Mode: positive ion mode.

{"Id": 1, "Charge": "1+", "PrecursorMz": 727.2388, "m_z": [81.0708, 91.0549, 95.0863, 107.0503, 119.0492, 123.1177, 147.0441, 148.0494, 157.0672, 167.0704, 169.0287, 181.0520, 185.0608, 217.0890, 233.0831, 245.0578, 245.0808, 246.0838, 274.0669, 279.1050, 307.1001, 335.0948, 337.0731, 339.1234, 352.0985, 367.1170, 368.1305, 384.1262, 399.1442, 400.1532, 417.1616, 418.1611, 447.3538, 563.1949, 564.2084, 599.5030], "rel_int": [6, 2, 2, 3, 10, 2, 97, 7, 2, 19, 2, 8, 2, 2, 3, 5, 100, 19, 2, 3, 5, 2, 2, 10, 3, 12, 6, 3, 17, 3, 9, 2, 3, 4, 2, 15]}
Main product ions: 245.0808 C14H13O4+, 167.0704 C9H11O3+, 147.0441 C9H7O2+. Likely formula C40H38O13 ([M+H]+, ion C40H39O13+). It comes off at 4.2 min.
Ranked candidates for C40H38O13 [M+H]+: COc1cc(C2OC(c3cc(OC)c(O)c(OC)c3)C(COC(=O)C=Cc3ccc(O)cc3)C2COC(=O)C=Cc2ccc(O)cc2)cc(C=O)c1O 0.10; none of these 0.90

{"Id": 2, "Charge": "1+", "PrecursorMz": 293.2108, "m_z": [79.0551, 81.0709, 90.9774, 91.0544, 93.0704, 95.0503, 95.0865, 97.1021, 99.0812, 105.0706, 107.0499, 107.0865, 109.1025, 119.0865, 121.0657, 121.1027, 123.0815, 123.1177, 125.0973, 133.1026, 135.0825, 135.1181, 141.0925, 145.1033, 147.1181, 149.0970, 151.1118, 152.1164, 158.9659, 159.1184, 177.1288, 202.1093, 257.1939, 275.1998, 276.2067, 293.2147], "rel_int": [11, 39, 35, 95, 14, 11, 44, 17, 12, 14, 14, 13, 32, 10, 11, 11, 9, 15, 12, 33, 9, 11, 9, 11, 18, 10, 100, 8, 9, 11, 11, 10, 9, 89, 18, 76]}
Composition C18H29O3+; not identified further. This scan alone may not settle the call. It comes off at 4.2 min.

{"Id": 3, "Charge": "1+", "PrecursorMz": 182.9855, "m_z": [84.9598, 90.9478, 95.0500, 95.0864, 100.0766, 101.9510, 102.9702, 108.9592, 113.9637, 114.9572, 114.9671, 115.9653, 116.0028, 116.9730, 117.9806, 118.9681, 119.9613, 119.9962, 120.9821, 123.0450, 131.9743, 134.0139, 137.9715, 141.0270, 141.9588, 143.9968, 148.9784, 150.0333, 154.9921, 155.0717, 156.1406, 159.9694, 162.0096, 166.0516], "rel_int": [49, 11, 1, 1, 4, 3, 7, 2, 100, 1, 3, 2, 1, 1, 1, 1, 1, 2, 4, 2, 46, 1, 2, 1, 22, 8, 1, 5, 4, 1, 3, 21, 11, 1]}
Reads as inorganic or metal-containing ion. It comes off at 4.2 min.

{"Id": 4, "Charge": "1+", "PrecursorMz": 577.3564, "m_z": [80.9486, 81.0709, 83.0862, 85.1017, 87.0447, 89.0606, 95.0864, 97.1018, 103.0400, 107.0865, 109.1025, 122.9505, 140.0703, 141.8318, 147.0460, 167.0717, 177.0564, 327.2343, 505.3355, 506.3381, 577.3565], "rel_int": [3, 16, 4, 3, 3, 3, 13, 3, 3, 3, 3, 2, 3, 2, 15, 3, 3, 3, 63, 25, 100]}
Tentative composition C27H54NaO11+. This scan alone may not settle the call. It comes off at 4.2 min.
Ranked candidates for C27H54O11 [M+Na]+: CCCCCCCCOCCOCCOCCOCCOCCOCCOCCOCCOCCC(=O)O 0.32; none of these 0.68

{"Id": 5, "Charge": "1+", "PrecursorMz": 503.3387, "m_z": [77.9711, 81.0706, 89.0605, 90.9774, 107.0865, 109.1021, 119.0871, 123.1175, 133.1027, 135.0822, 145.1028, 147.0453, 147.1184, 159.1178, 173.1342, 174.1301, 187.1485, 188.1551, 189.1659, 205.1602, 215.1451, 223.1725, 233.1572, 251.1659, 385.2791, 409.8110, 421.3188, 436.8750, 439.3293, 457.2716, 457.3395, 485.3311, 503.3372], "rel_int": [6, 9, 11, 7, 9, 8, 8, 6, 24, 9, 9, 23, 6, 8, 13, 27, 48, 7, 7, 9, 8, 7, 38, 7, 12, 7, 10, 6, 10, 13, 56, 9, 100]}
Fragments: 187.1485 C14H19+, 107.0865 C8H11+, 81.0706 C6H9+. Likely formula C30H46O6 ([M+H]+, ion C30H47O6+). It comes off at 4.2 min.

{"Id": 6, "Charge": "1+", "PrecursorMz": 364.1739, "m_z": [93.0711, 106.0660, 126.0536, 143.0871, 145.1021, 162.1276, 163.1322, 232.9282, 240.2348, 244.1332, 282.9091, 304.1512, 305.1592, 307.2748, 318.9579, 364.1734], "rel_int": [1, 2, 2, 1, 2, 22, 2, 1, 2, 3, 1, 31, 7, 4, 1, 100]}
Fragment formulas: 304.1512 C15H23NNaO4+, 244.1332 C15H18NO2+, 162.1276 C11H16N+, 126.0536 C4H9NNaO2+. Likely formula C17H27NO6 ([M+Na]+, ion C17H27NNaO6+). It comes off at 4.2 min.

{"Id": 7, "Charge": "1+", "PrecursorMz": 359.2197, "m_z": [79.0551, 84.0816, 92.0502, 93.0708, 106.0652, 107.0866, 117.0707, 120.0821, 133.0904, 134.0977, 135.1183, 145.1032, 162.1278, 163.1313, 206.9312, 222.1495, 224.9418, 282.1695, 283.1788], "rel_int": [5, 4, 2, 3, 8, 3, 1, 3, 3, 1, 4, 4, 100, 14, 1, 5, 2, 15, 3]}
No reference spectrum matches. Formula: undetermined. By mass alone: 162.1278 C11H16N+, 106.0652 C7H8N+. It comes off at 4.2 min.

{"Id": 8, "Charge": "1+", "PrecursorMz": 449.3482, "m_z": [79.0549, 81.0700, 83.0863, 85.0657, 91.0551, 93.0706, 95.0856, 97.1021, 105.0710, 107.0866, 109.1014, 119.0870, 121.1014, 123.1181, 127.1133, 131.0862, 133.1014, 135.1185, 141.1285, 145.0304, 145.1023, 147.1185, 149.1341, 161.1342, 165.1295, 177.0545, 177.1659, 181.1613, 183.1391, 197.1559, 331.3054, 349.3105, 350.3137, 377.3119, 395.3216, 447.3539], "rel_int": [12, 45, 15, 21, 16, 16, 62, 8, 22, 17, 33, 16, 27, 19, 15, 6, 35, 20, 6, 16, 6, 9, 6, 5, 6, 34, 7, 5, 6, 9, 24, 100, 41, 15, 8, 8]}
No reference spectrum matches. Ranked ion formulas (unconfirmed): C24H49O7+ (score 0.27, explains 45%). By mass alone: 133.1014 C10H13+, 95.0856 C7H11+, 81.0700 C6H9+. It comes off at 4.2 min.

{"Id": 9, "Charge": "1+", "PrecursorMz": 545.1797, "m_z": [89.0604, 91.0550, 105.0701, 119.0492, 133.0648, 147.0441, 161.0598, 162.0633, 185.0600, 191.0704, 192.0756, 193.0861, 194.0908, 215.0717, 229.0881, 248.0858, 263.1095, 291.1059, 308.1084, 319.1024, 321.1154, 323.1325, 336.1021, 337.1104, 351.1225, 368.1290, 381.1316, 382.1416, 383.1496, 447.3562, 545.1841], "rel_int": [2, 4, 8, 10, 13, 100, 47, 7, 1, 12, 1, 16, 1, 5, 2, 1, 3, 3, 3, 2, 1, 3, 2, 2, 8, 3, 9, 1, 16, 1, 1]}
Likely formula C29H30O9 ([M+Na]+, ion C29H30NaO9+). This scan alone may not settle the call. It comes off at 4.3 min.

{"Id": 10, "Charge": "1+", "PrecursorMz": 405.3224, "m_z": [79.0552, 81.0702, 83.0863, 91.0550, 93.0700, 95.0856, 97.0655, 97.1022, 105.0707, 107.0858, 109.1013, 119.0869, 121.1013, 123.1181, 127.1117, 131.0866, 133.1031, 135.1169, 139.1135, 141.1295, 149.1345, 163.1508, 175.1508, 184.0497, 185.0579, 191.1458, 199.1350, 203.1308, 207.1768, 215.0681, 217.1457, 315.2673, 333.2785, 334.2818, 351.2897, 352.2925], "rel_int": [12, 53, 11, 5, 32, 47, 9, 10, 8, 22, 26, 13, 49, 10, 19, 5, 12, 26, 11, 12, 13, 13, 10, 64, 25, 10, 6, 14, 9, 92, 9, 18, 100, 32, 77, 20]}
Likely formula C22H44O6 ([M+H]+, ion C22H45O6+). This scan alone may not settle the call. It comes off at 4.3 min.
Ranked candidates for C22H44O6 [M+H]+: CCCCCCCC(O)C(O)CCC(O)C(O)CCCCCCCCC(=O)O (in silico) 0.06; 3,5,10,14,15-pentahydroxy-12,16-dimethylicosan-2-one, CCCCC(C)C(O)C(O)CC(C)CC(O)CCCCC(O)CC(O)C(C)=O 0.06; 9,10,12,13-tetrahydroxydocosanoic acid, CCCCCCCCCC(O)C(O)CC(O)C(O)CCCCCCCC(=O)O 0.05; none of these 0.83

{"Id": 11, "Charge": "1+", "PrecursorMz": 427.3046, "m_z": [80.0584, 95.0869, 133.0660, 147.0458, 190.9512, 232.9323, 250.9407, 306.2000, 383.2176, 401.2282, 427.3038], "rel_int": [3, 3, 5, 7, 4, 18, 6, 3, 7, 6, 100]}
Composition C22H44NaO6+; not identified further. Another ion of the same compound would help confirm this. It comes off at 4.3 min.

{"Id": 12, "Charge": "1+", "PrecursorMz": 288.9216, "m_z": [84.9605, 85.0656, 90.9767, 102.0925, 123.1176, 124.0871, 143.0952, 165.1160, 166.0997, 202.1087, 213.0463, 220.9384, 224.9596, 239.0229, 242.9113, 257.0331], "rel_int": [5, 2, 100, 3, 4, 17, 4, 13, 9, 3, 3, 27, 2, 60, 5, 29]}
Reads as inorganic or metal-containing ion. This scan alone may not settle the call. It comes off at 4.3 min.

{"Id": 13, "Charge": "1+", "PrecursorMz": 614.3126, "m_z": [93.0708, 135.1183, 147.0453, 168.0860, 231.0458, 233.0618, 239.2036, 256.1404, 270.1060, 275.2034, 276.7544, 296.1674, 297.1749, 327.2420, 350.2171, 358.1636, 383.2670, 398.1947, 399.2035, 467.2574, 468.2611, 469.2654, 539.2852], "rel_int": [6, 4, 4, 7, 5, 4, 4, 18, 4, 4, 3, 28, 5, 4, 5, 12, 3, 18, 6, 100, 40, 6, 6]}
Likely formula C29H47N3O9S ([M+H]+, ion C29H48N3O9S+). Likely class: Carboxylic acids and derivatives. Another ion of the same compound would help confirm this. It comes off at 4.3 min.

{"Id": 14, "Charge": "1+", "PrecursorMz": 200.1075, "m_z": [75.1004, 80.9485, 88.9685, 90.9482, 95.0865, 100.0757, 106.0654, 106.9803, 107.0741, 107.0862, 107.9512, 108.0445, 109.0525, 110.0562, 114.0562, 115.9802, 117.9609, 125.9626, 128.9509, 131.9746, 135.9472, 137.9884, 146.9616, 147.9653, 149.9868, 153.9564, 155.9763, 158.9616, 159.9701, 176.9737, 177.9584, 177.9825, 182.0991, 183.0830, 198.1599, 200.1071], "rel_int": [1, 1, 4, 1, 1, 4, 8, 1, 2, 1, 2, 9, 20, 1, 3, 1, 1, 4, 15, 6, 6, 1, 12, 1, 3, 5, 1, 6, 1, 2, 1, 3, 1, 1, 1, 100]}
Composition C13H14NO+; not identified further. This scan alone may not settle the call. It comes off at 4.3 min.

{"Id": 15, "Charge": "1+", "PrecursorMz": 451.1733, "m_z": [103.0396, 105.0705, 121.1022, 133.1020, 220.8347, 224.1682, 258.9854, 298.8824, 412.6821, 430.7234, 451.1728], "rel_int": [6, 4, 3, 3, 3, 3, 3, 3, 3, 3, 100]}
Tentative composition C24H28NaO7+. This scan alone may not settle the call. It comes off at 4.3 min.

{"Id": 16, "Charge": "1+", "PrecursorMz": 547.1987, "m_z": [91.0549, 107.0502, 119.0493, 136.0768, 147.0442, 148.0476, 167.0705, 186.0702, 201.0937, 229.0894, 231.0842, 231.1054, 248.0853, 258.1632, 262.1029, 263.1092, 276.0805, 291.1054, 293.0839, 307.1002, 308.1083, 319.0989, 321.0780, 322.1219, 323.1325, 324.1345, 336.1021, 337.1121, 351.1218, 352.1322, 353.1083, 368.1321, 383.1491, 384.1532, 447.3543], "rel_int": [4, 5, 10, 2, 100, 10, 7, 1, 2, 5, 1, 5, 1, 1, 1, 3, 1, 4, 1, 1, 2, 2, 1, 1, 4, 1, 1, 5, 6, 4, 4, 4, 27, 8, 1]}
Likely formula C31H30O9 ([M+H]+, ion C31H31O9+). It comes off at 4.4 min.

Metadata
Source: Zea mays
Acquired on: Q-Exactive
Preparation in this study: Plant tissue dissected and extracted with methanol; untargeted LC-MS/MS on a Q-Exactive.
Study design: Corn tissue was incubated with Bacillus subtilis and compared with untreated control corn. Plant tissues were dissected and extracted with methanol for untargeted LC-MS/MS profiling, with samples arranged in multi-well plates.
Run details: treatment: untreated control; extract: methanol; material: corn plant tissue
Data set: Corn-Bacillus Interaction V
